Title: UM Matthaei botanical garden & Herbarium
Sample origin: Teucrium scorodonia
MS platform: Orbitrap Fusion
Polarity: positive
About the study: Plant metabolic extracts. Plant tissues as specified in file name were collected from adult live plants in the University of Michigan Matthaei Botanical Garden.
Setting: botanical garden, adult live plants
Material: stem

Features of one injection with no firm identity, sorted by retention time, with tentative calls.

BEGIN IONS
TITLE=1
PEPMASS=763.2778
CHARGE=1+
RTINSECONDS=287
74.900 43
74.985 35 C3NaO+
81.962 40
318.215 64
387.333 45
496.504 52
515.222 331
601.226 89 C29H38NaO12+
677.275 134 C32H46NaO14+ (loss of C3H2O3)
719.286 496 C34H48NaO15+ (loss of CO2)
763.276 999 precursor
END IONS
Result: Best ion formula, uncertain: C35H48NaO17+.

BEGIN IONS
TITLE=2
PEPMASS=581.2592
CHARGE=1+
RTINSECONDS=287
81.034 35
85.029 212 C4H5O2+
87.008 36
95.086 62 C7H11+
97.029 58 C5H5O2+
99.045 46 C5H7O2+
105.019 103 C3H5O4+
109.029 102 C6H5O2+
127.039 290 C6H7O3+
145.049 133 C6H9O4+
159.029 127 C6H7O5+
163.075 49 C10H11O2+
181.086 97 C10H13O3+
189.091 181 C12H13O2+
203.107 368 C13H15O2+
207.101 484 C12H15O3+
215.107 70 C14H15O2+
217.122 112 C14H17O2+
221.117 999 C13H17O3+
227.107 42 C15H15O2+
231.050 60 C9H11O7+
233.118 81 C14H17O3+
241.121 53
259.133 49 C16H19O3+
285.185 128 C19H25O2+
297.185 329 C20H25O2+
303.195 134 C19H27O3+
315.195 625 C20H27O3+
325.180 33
333.206 151 C20H29O4+
343.190 154 C21H27O4+
423.214 53
459.239 39
527.229 39
545.237 149 C29H37O10+ (loss of 2 H2O)
563.246 50 C29H39O11+ (loss of H2O)
END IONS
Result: Ion C29H41O12+, likely [M+H]+ of C29H40O12; structure open.

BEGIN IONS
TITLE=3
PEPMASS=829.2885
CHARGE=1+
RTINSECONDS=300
81.083 36
146.998 35
168.848 42
172.909 37
173.889 38
205.048 73 C9H10NaO4+
242.130 41 C16H18O2+•
249.011 40
337.663 44
352.133 39
381.115 82 C16H22NaO9+
395.132 81
440.145 113 C22H25NaO8+•
466.132 44
478.074 49
667.235 259 C33H40NaO13+
747.525 60
829.287 999 precursor
END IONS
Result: Ion C39H50NaO18+, likely [M+Na]+ of C39H50O18; structure open. Likely class: Lignan glycosides. This scan alone may not settle the call.
Structure candidates for C39H50O18 [M+Na]+, most likely first: COc1cc(C2OCC3C(c4cc(OC)c(OC(CO)C(O)c5cc(OC)c(OC6OC(CO)C(O)C(O)C6O)c(OC)c5)c(OC)c4)OCC23)cc(OC)c1O 0.26; COc1cc(C(O)C(CO)Oc2c(OC)cc(C3OCC4C(c5cc(OC)c(OC6OC(CO)C(O)C(O)C6O)c(OC)c5)OCC34)cc2OC)cc(OC)c1O 0.06; other 0.68

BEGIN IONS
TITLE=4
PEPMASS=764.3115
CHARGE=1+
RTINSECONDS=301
127.039 63 C6H7O3+
137.060 162 C8H9O2+
145.050 50 C6H9O4+
147.044 34
151.039 461 C8H7O3+
163.075 40
165.054 27
167.070 74 C9H11O3+
175.075 41 C11H11O2+
179.070 51 C10H11O3+
181.049 90 C9H9O4+
191.070 999 C11H11O3+
203.070 53 C12H11O3+
205.086 52 C12H13O3+
209.081 68 C11H13O4+
219.102 33
223.096 44 C12H15O4+
231.049 42 C9H11O7+
233.079 33
235.096 52 C13H15O4+
249.060 34
263.092 214 C14H15O5+
273.223 24
301.214 24
325.107 24
327.122 62 C19H19O5+
337.107 24
339.122 22
341.138 21
351.122 40 C21H19O5+
355.118 178 C20H19O6+
357.135 36
359.148 24
369.133 58 C21H21O6+
387.143 482 C21H23O7+
517.183 21
END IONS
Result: Tentatively COc1cc(C2OC(c3cc(OC)c(OC(CO)C(O)c4ccc(OC5OC(CO)C(O)C(O)C5O)c(OC)c4)c(OC)c3)C3COCC23)ccc1O or a related isomer (C37H46O16, [M+NH4]+). Likely class: Lignan glycosides.

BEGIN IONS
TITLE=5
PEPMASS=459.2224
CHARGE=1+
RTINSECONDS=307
69.034 14
69.070 46 C5H9+
81.070 25
83.050 19
85.029 81 C4H5O2+
93.071 16
95.086 92 C7H11+
97.029 17
99.081 83 C6H11O+
105.018 52 C3H5O4+
105.070 18
107.086 45 C8H11+
109.029 35
109.065 15
109.101 511 C8H13+
119.086 397 C9H11+
121.101 71 C9H13+
123.080 54 C8H11O+
123.117 37
127.039 71 C6H7O3+
133.101 111 C10H13+
135.117 948 C10H15+
137.096 87 C9H13O+
145.049 44 C6H9O4+
149.132 47 C11H17+
151.112 17
151.148 57 C11H19+
153.127 17
155.106 21
159.029 21
165.164 39
175.148 579 C13H19+
193.159 999 C13H21O+
211.169 988 C13H23O2+
231.050 23
405.426 13
END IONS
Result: Tentatively CC1=CC(=O)CC(C)(C)C1CCC(C)OC1OC(COC(=O)CC(=O)O)C(O)C(O)C1O or a related isomer (C22H34O10, [M+H]+). Likely class: Fatty Acyls.
Structure candidates for C22H34O10 [M+H]+, most likely first: CC1=CC(=O)CC(C)(C)C1CCC(C)OC1OC(COC(=O)CC(=O)O)C(O)C(O)C1O 0.70; other 0.30

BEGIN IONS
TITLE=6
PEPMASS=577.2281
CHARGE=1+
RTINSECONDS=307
85.029 10
177.091 19
283.133 102 C18H19O3+
311.164 644 C20H23O3+
329.174 999 C20H25O4+
END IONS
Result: Ion C29H37O12+, likely [M+H]+ of C29H36O12; structure open.

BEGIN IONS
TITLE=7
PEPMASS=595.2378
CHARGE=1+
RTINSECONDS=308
85.029 13
99.081 12
107.086 16
109.102 12
127.039 15
161.096 10
177.055 11
177.091 15
191.071 11
203.070 55 C12H11O3+
217.086 46 C13H13O3+
221.080 31
227.106 14
235.096 46 C13H15O4+
269.117 36
269.154 39
283.133 77 C18H19O3+
283.169 47 C19H23O2+
287.128 15
287.163 11
293.154 33
301.144 12
301.180 12
311.164 927 C20H23O3+
329.174 999 C20H25O4+
347.185 379 C20H27O5+
END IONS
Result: Ion C29H39O13+, likely [M+H]+ of C29H38O13; structure open. Likely class: Prenol lipids.

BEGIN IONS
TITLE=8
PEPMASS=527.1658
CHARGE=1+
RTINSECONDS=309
84.045 880 C4H6NO+
96.045 46 C5H6NO+
97.029 65 C5H5O2+
107.049 15
121.029 14
136.076 57 C8H10NO+
138.055 411 C7H8NO2+
156.066 15
160.076 19
174.055 127 C10H8NO2+
174.076 15
188.070 25
191.034 72 C10H7O4+
280.097 18
284.093 30
287.037 31
289.052 45
290.080 28
298.107 51 C17H16NO4+
308.055 14
308.091 397 C18H14NO4+
326.102 999 C18H16NO5+
336.088 21
346.092 17
354.096 108 C19H16NO6+
372.107 523 C19H18NO7+
398.123 237 C21H20NO7+
404.113 58 C23H18NO6+
422.121 31
426.119 20
440.135 21
444.128 35
463.148 58
483.254 22
509.156 80 C26H25N2O9+ (loss of H2O)
527.165 80 precursor
END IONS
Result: Best ion formula, uncertain: C26H27N2O10+. This ion alone may not settle the call.

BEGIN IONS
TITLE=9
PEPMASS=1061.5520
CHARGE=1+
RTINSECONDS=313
83.050 135 C5H7O+
85.029 314 C4H5O2+
97.029 347 C5H5O2+
111.044 299 C6H7O2+
115.039 323 C5H7O3+
129.055 225 C6H9O3+
133.049 102 C5H9O4+
147.065 158 C6H11O4+
169.049 67 C8H9O4+
173.132 86 C13H17+
175.148 72 C13H19+
177.163 81 C13H21+
187.148 206 C14H19+
189.164 101 C14H21+
199.148 77 C15H19+
201.164 218 C15H21+
203.179 107 C15H23+
211.060 84 C10H11O5+
219.174 151 C15H23O+
225.076 210 C11H13O5+
229.071 64 C10H13O6+
235.169 68 C15H23O2+
243.086 128 C11H15O6+
247.169 114 C16H23O2+
261.185 96 C17H25O2+
279.107 189 C11H19O8+
309.117 89 C12H21O9+
327.231 83 C22H31O2+
389.320 107 C29H41+
407.331 371 C29H43O+
423.325 121 C29H43O2+
425.340 115 C29H45O2+
435.325 492 C30H43O2+
453.336 795 C30H45O3+
471.347 999 C30H47O4+
635.416 74 C36H59O9+
END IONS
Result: Tentatively CC1OC(OC2C(OC(=O)C34CCC(C)(C)CC3C3=CCC5C6(C)CC(O)C(OC7OC(CO)C(O)C(O)C7OC7OCC(O)C(O)C7O)C(C)(CO)C6CCC5(C)C3(C)CC4)OCC(O)C2O)C(O)C(O)C1O or a related isomer (C52H84O22, [M+H]+). Likely class: Prenol lipids.

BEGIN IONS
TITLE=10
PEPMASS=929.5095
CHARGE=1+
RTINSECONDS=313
71.050 101 C4H7O+
73.029 91 C3H5O2+
83.050 82 C5H7O+
85.029 586 C4H5O2+
97.029 198 C5H5O2+
111.044 190 C6H7O2+
115.039 248 C5H7O3+
129.055 395 C6H9O3+
133.049 77 C5H9O4+
145.049 81 C6H9O4+
147.065 214 C6H11O4+
173.132 103 C13H17+
175.148 97 C13H19+
177.164 130 C13H21+
187.148 287 C14H19+
189.163 168 C14H21+
201.164 336 C15H21+
203.179 156 C15H23+
213.164 107 C16H21+
219.174 233 C15H23O+
225.076 175 C11H13O5+
235.168 99 C15H23O2+
243.086 82 C11H15O6+
247.169 181 C16H23O2+
261.185 155 C17H25O2+
279.108 141 C11H19O8+
309.119 149 C12H21O9+
327.231 109 C22H31O2+
377.319 80
389.321 103 C29H41+
407.331 519 C29H43O+
423.325 152 C29H43O2+
425.343 112 C29H45O2+
435.326 623 C30H43O2+
453.336 929 C30H45O3+
471.346 999 C30H47O4+
END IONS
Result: Tentatively CC1OC(OC2C(OC(=O)C34CCC(C)(C)CC3C3=CCC5C6(C)CC(O)C(OC7OCC(O)C(O)C7O)C(C)(CO)C6CCC5(C)C3(C)CC4)OC(CO)C(O)C2O)C(O)C(O)C1O or a related isomer (C47H76O18, [M+H]+). Likely class: Prenol lipids.

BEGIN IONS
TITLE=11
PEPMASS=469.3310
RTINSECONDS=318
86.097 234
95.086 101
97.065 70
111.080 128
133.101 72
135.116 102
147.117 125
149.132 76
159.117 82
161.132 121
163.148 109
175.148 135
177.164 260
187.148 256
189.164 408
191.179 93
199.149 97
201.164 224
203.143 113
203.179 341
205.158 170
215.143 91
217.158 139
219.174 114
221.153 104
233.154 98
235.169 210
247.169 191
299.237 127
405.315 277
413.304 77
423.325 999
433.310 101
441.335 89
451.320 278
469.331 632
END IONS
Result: Precursor loses H2O to 451.320, 2 H2O to 433.310, CH2O2 to 423.325, CH2O2 + H2O to 405.315. Small ions: 163.148 C12H19+, 161.132 C12H17+, 159.117 C12H15+, 149.132 C11H17+, 147.117 C11H15+, 135.116 C10H15+, 133.101 C10H13+, 97.065 C6H9O+, 95.086 C7H11+, 86.097 C5H12N+.

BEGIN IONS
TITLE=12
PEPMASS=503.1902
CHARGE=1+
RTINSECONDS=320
55.055 53 C4H7+
69.034 55 C4H5O+
82.901 20
83.086 319 C6H11+
129.055 70 C6H9O3+
130.057 22
131.934 19
177.055 264 C10H9O3+
178.058 153
259.060 60 C14H11O5+
271.059 274 C15H11O5+
314.139 143
315.141 287
323.129 46 C20H19O4+
326.115 231 C19H18O5+•
335.230 32
335.295 29
341.138 999 C20H21O5+
END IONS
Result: Best ion formula, uncertain: C26H31O10+.

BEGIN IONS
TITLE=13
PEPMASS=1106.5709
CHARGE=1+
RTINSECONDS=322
83.050 294 C5H7O+
85.029 999 C4H5O2+
97.029 896 C5H5O2+
111.044 424 C6H7O2+
115.039 656 C5H7O3+
127.039 141 C6H7O3+
129.055 822 C6H9O3+
133.049 147 C5H9O4+
145.049 100 C6H9O4+
147.065 482 C6H11O4+
157.049 173 C7H9O4+
163.061 112 C6H11O5+
169.049 117 C8H9O4+
177.164 90 C13H21+
187.147 89 C14H19+
203.143 80 C14H19O+
203.179 161 C15H23+
225.075 432 C11H13O5+
235.170 88 C15H23O2+
243.086 199 C11H15O6+
255.086 268 C12H15O6+
261.096 102 C11H17O7+
273.096 210 C12H17O7+
279.107 236 C11H19O8+
309.117 177 C12H21O9+
405.315 224 C29H41O+
413.304 306 C27H41O3+
423.325 574 C29H43O2+
425.344 80 C29H45O2+
433.308 110
441.336 380 C29H45O3+
451.321 370 C30H43O3+
469.331 640 C30H45O4+
579.364 129
597.379 166
615.387 98 C36H55O8+
END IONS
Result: Tentatively CC1OC(OC2C(OC3CCC4(C)C(CCC5(C)C4CC=C4C6CC(C)(C(=O)O)CCC6(C(=O)OC6OC(COC7OC(CO)C(O)C(O)C7O)C(O)C(O)C6O)CCC45C)C3(C)C)OCC(O)C2O)C(O)C(O)C1O or a related isomer (C53H84O23, [M+NH4]+). Likely class: Prenol lipids.

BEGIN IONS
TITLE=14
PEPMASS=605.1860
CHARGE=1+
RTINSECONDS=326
82.905 57
85.029 63 C4H5O2+
89.001 46
127.039 92 C6H7O3+
129.864 53
236.146 52
271.060 941 C15H11O5+
297.077 76 C17H13O5+
321.112 122 C20H17O4+
324.098 207 C19H16O5+•
335.201 84 C23H27O2+
335.234 84
335.299 79
339.123 425 C20H19O5+
342.110 277 C19H18O6+•
357.133 999 C20H21O6+
428.388 50
439.039 48
454.867 49
END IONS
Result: Best ion formula, uncertain: C29H33O14+.

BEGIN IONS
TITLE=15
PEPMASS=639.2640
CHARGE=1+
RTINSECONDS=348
65.978 42
85.029 87 C4H5O2+
127.039 80 C6H7O3+
177.055 113 C10H9O3+
213.217 40
217.085 74
295.167 48
313.143 72 C19H21O4+
313.179 932 C20H25O3+
331.191 408 C20H27O4+
335.283 65
345.169 110 C20H25O5+
373.200 930 C22H29O5+
373.245 82
391.211 999 C22H31O6+
456.071 46
594.386 49
END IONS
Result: Ion C31H43O14+, likely [M+H]+ of C31H42O14; structure open. Likely class: Prenol lipids.

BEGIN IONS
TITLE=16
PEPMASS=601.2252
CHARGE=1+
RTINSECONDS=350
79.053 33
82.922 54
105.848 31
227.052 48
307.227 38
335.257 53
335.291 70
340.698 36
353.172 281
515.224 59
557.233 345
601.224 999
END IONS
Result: The ion is C29H38NaO12+. This scan alone may not settle the call.
